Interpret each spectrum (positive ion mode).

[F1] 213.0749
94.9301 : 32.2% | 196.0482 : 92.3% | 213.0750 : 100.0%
Tentatively Arginine, NC(N)=NCCCC(N)C(=O)O (C6H14N4O2, [M+K]+). This ion alone may not settle the call. RT = 0.2 min.
Assigned peaks: m/z 196.0482 C6H11KN3O2+ | m/z 213.0750 C6H14KN4O2+ (precursor)

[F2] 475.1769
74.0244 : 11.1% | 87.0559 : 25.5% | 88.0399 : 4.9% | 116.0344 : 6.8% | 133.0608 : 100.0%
Fragments with one fitting formula: 116.0344 C4H6NO3+, 87.0559 C3H7N2O+, 74.0244 C2H4NO2+. Candidate ion formulas, none certain: C16H31N2O14+ (score 0.26, explains 100%). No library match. RT = 0.3 min

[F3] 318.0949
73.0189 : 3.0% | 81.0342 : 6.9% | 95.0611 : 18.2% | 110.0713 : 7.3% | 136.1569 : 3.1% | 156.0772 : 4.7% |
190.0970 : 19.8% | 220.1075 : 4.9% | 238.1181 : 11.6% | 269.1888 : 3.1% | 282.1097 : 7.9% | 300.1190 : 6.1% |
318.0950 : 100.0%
The ion is C11H21KNO7+. This ion alone may not settle the call. RT = 0.3 min

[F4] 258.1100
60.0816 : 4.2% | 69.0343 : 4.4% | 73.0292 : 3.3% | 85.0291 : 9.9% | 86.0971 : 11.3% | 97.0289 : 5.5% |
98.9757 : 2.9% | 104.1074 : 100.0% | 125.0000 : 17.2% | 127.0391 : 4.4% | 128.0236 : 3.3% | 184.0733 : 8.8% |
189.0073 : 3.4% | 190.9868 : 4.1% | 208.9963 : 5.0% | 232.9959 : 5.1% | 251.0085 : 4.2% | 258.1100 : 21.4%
Candidate ion formulas, none certain: C8H21NO6P+ (score 0.56, explains 68%). The first would be C8H20NO6P as [M+H]+. Assuming C8H21NO6P+: main product ions: 184.0733 C5H15NO4P+, 127.0391 C6H7O3+, 125.0000 C2H6O4P+, 104.1074 C5H14NO+, 97.0289 C5H5O2+, 86.0971 C5H12N+, 85.0291 C4H5O2+, 69.0343 C4H5O+, 60.0816 C3H10N+. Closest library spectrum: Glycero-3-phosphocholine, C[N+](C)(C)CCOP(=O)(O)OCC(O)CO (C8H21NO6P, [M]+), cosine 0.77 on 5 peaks; too weak to name it. RT = 0.3 min

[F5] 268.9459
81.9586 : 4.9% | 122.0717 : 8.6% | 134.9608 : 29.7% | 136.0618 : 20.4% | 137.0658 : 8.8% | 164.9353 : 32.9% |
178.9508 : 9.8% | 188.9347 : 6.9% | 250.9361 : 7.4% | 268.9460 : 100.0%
Likely inorganic or metal-containing ion. This scan alone may not settle the call. RT = 0.3 min

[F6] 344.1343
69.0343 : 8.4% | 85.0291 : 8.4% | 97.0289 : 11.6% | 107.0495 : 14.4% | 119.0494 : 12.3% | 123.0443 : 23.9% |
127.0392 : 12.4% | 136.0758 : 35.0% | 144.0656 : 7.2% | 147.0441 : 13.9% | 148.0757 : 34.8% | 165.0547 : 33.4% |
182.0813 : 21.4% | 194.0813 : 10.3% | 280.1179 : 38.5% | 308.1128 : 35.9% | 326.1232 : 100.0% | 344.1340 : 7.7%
[M+H]+ of C15H21NO8; probably N-Fructosyl tyrosine, O=C(O)C(Cc1ccc(O)cc1)NCC1(O)OC(CO)C(O)C1O or a near isomer. Likely class: Carboxylic acids and derivatives. RT = 0.3 min.
Possible structures for C15H21NO8 [M+H]+ (probability): N-(1-deoxy-fructopyranos-1-yl)-tyrosine betaine, O=C(O)C(Cc1ccc(O)cc1)NCC1(O)OCC(O)C(O)C1O 18% | N-Fructosyl tyrosine, O=C(O)C(Cc1ccc(O)cc1)NCC1(O)OC(CO)C(O)C1O 17% | O=C(O)C(Cc1ccc(O)cc1)NCC(=O)C(O)C(O)C(O)CO 3% | not listed 62%
Assigned peaks: m/z 69.0343 C4H5O+ | m/z 85.0291 C4H5O2+ | m/z 97.0289 C5H5O2+ | m/z 107.0495 C7H7O+ | m/z 119.0494 C8H7O+ | m/z 123.0443 C7H7O2+ | m/z 127.0392 C6H7O3+ | m/z 136.0758 C8H10NO+ | m/z 144.0656 C6H10NO3+ | m/z 147.0441 C9H7O2+ | m/z 148.0757 C9H10NO+ | m/z 165.0547 C9H9O3+ | m/z 182.0813 C9H12NO3+ | m/z 194.0813 C10H12NO3+ | m/z 280.1179 C14H18NO5+ | m/z 308.1128 C15H18NO6+ | m/z 326.1232 C15H20NO7+ | m/z 344.1340 C15H22NO8+ (precursor)

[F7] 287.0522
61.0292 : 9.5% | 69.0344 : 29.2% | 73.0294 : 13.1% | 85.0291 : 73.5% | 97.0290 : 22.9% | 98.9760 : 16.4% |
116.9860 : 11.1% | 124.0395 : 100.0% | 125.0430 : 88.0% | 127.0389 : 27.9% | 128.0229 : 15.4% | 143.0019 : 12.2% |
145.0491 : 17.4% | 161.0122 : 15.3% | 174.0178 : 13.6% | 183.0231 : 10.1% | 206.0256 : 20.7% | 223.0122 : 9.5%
Best ion formula, uncertain: C10H16KO7+. This ion alone may not settle the call. RT = 0.3 min

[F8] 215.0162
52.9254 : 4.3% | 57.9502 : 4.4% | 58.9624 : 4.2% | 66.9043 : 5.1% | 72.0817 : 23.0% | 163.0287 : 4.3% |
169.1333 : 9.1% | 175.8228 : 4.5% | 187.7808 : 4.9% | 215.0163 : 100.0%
The ion is C6H8NaO7+. This ion alone may not settle the call. RT = 0.3 min

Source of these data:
Species: Solanum tuberosum
MS platform: Orbitrap
Material: tuber skin (periderm)
Extract: methanol with 1% acetic acid
Repository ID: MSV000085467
